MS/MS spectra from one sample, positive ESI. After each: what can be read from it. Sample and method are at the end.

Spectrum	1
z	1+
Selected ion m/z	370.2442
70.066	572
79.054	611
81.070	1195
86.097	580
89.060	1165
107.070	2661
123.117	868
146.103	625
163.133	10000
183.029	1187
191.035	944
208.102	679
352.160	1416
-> Formula candidates: C16H36NO8+ (81% of fragment height). Assuming C16H36NO8+: main product ions: 163.133 C8H19O3+, 123.117 C9H15+, 107.070 C4H11O3+, 89.060 C4H9O2+, 81.070 C6H9+, 79.054 C6H7+. Elutes at 8.5 min.

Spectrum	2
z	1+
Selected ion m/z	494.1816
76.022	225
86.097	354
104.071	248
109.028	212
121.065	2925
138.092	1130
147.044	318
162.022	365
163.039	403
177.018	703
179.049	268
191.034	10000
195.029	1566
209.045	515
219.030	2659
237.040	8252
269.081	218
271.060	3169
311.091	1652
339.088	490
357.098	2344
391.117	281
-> Formula candidates: C27H28NO8+ (95% of fragment height). Assuming C27H28NO8+: fragment formulas: 357.098 C19H17O7+, 339.088 C19H15O6+, 311.091 C18H15O5+, 271.060 C15H11O5+, 237.040 C11H9O6+, 219.030 C11H7O5+, 209.045 C10H9O5+, 195.029 C9H7O5+, 191.034 C10H7O4+, 177.018 C9H5O4+, 163.039 C9H7O3+, 138.092 C8H12NO+, 121.065 C8H9O+. Elutes at 8.6 min.

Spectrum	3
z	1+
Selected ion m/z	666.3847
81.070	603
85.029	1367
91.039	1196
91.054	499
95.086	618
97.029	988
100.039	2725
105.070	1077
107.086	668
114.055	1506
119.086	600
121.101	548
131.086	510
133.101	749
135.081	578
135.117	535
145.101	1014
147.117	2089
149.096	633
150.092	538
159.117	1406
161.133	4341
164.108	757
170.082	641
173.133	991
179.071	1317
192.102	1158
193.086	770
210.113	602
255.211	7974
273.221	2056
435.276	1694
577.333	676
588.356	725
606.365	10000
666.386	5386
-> Best ion formula, uncertain: C35H56NO11+. Elutes at 8.6 min.
Peak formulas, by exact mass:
81.070: C6H9+
85.029: C4H5O2+
91.039: C3H7O3+
91.054: C7H7+
95.086: C7H11+
97.029: C5H5O2+
100.039: C4H6NO2+
105.070: C8H9+
107.086: C8H11+
114.055: C5H8NO2+
119.086: C9H11+
121.101: C9H13+
131.086: C10H11+
133.101: C10H13+
135.081: C9H11O+
135.117: C10H15+
145.101: C11H13+
147.117: C11H15+
149.096: C10H13O+
150.092: C9H12NO+
159.117: C12H15+
161.133: C12H17+
164.108: C10H14NO+
170.082: C8H12NO3+
173.133: C13H17+
179.071: C10H11O3+
192.102: C11H14NO2+
193.086: C11H13O3+
210.113: C11H16NO3+
255.211: C19H27+
273.221: C19H29O+
435.276: C25H39O6+
588.356: C33H50NO8+ (C2H6O3 lost)
606.365: C33H52NO9+ (C2H4O2 lost)
666.386: C35H56NO11+ (precursor)

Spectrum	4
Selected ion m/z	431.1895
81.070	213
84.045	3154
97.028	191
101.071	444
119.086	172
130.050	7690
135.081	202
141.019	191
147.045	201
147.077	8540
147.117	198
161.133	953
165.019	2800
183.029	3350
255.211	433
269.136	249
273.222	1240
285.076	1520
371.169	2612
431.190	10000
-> Precursor loses C2H4O2 to 371.169. Small ions: 161.133 C12H17+, 147.077 C5H11N2O3+, 130.050 C5H8NO3+, 101.071 C4H9N2O+, 84.045 C4H6NO+. Often a marker: 84.045 (glutamate or glutamine fragment); isomers are possible. Formula candidates: C16H27N6O8+ (92% of fragment height). Elutes at 8.6 min.

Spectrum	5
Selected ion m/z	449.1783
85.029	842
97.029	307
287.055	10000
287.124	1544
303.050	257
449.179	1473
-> Ion C21H30NaO9+, likely [M+Na]+ of C21H30O9; structure open. Elutes at 8.7 min.

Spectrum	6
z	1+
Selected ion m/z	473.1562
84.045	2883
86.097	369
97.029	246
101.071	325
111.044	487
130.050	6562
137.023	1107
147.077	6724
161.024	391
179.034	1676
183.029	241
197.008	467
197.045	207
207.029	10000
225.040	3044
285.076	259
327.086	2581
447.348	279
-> Best ion formula, uncertain: C23H25N2O9+. Elutes at 8.7 min.
Peak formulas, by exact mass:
84.045: C4H6NO+
111.044: C6H7O2+
130.050: C5H8NO3+
137.023: C7H5O3+
147.077: C5H11N2O3+
179.034: C9H7O4+
197.008: C8H5O6+
207.029: C10H7O5+
225.040: C10H9O6+
327.086: C18H15O6+

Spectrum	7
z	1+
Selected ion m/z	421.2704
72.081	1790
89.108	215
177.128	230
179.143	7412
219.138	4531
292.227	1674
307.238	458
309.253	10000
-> Best ion formula, uncertain: C23H37N2O5+. Elutes at 8.8 min.
Peak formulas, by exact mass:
72.081: C4H10N+
179.143: C12H19O+
219.138: C14H19O2+
292.227: C18H30NO2+
307.238: C18H31N2O2+
309.253: C18H33N2O2+

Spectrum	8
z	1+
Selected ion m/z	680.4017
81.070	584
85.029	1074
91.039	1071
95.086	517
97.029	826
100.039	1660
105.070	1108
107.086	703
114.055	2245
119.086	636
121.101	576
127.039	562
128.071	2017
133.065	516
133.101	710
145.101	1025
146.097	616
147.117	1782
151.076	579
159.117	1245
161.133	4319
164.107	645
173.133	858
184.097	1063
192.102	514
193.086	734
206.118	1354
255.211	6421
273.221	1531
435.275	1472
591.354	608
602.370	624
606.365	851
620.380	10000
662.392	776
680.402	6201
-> Precursor loses C2H4O2 to 620.380. Formula candidates: C36H58NO11+ (100% of fragment height). Assuming C36H58NO11+: peaks explained: 662.392 C36H56NO10+, 620.380 C34H54NO9+, 606.365 C33H52NO9+, 602.370 C34H52NO8+, 591.354 C33H51O9+, 435.275 C25H39O6+, 273.221 C19H29O+, 255.211 C19H27+, 206.118 C12H16NO2+, 193.086 C11H13O3+, 192.102 C11H14NO2+, 184.097 C9H14NO3+, 173.133 C13H17+, 164.107 C10H14NO+, 161.133 C12H17+, 159.117 C12H15+, 151.076 C9H11O2+, 147.117 C11H15+, 146.097 C10H12N+, 145.101 C11H13+, 133.101 C10H13+, 133.065 C9H9O+, 128.071 C6H10NO2+, 127.039 C6H7O3+, 121.101 C9H13+, 119.086 C9H11+, 114.055 C5H8NO2+, 107.086 C8H11+, 105.070 C8H9+, 100.039 C4H6NO2+, 97.029 C5H5O2+, 95.086 C7H11+, 91.039 C3H7O3+, 85.029 C4H5O2+, 81.070 C6H9+. Elutes at 8.8 min.

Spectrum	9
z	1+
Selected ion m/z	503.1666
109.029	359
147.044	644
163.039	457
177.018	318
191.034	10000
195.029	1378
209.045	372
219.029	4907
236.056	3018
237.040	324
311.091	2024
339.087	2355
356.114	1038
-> Ion C24H27N2O10+, likely [M+H]+ of C24H26N2O10; structure open. This scan alone may not settle the call. Elutes at 8.8 min.
Peak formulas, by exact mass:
147.044: C9H7O2+
163.039: C9H7O3+
191.034: C10H7O4+
195.029: C9H7O5+
219.029: C11H7O5+
236.056: C11H10NO5+
311.091: C18H15O5+
339.087: C19H15O6+
356.114: C19H18NO6+

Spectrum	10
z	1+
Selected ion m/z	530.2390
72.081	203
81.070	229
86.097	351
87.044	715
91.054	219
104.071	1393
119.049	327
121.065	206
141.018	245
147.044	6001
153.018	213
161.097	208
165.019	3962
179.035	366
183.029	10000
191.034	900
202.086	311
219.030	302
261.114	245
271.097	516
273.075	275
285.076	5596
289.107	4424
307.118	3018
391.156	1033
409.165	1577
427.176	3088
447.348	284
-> Best ion formula, uncertain: C28H36NO9+. Elutes at 8.8 min.
Peak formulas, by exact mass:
87.044: C4H7O2+
104.071: C4H10NO2+
147.044: C9H7O2+
165.019: C8H5O4+
183.029: C8H7O5+
191.034: C10H7O4+
271.097: C16H15O4+
285.076: C16H13O5+
289.107: C16H17O5+
307.118: C16H19O6+
409.165: C24H25O6+
427.176: C24H27O7+

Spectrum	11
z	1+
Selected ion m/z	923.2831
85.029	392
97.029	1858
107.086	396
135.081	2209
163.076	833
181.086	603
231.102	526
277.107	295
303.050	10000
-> Best ion formula, uncertain: C42H51O23+. Elutes at 8.9 min.
Peak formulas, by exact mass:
97.029: C5H5O2+
135.081: C9H11O+
163.076: C10H11O2+
181.086: C10H13O3+
231.102: C14H15O3+
303.050: C15H11O7+

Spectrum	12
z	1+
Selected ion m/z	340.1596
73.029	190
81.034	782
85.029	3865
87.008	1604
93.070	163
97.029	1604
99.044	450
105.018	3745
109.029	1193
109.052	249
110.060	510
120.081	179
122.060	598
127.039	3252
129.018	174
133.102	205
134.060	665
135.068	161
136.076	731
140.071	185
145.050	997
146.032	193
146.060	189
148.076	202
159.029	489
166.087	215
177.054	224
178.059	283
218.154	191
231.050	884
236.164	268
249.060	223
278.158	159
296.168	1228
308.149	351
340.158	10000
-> Small ions: 136.076 C8H10NO+, 133.102 C10H13+, 127.039 C6H7O3+, 122.060 C7H8NO+, 110.060 C6H8NO+, 109.029 C6H5O2+, 105.018 C3H5O4+, 99.044 C5H7O2+, 97.029 C5H5O2+, 87.008 C3H3O3+, 85.029 C4H5O2+, 81.034 C5H5O+. Often a marker: 136.076 (tyrosine immonium); isomers are possible. Elutes at 8.9 min.

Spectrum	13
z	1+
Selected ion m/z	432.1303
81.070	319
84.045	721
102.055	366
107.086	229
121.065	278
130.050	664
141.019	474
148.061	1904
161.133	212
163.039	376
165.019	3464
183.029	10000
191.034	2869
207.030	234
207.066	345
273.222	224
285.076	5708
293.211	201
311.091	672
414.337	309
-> Formula candidates: C21H22NO9+ (92% of fragment height). Assuming C21H22NO9+: main product ions: 311.091 C18H15O5+, 285.076 C16H13O5+, 191.034 C10H7O4+, 183.029 C8H7O5+, 165.019 C8H5O4+, 141.019 C6H5O4+. Elutes at 9.0 min.

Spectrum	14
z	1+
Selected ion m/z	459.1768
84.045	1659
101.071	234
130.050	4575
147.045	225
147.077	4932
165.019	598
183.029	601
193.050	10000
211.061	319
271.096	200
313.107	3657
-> Ion C23H27N2O8+, likely [M+H]+ of C23H26N2O8; structure open. Class: Carboxylic acids and derivatives. Elutes at 9.0 min.
Peak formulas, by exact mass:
84.045: C4H6NO+
130.050: C5H8NO3+
147.077: C5H11N2O3+
165.019: C8H5O4+
183.029: C8H7O5+
193.050: C10H9O4+
313.107: C18H17O5+

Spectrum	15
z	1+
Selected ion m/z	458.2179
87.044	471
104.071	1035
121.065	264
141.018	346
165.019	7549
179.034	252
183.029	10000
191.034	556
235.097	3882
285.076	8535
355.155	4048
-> Best ion formula, uncertain: C25H32NO7+. Elutes at 9.0 min.
Peak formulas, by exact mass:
87.044: C4H7O2+
104.071: C4H10NO2+
165.019: C8H5O4+
183.029: C8H7O5+
191.034: C10H7O4+
235.097: C13H15O4+
285.076: C16H13O5+
355.155: C21H23O5+

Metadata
Sample origin: Solanum lycopersicum
MS platform: Q Exactive
Method: Scherzo column, positive ESI, Q Exactive
Extract: methanol-water (1:1)
Material: Core
Title: Tomato Endophyte Positive Mode
Keywords: Tomato, Endophyte
Accession: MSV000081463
